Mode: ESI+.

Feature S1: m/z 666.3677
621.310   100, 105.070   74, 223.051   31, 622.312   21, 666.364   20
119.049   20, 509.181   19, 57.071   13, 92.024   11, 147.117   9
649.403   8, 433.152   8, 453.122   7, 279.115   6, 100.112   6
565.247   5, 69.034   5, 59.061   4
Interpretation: Small ions: 147.117 C11H15+, 119.049 C8H7O+, 105.070 C8H9+. RT 7.3 min.

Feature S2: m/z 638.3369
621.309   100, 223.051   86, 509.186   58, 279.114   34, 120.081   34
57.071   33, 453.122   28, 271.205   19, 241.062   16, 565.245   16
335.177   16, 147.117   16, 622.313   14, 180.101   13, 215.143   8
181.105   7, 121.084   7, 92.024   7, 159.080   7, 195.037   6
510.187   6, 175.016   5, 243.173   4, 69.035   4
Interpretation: The ion is C33H54NO7P2+. RT 7.3 min.

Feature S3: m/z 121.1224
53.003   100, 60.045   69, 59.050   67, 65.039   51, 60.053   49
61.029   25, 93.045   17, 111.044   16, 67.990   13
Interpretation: Not annotated. RT 7.3 min.

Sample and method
Organism or sample type: Homo sapiens
Instrument: Q-Exactive MS
Study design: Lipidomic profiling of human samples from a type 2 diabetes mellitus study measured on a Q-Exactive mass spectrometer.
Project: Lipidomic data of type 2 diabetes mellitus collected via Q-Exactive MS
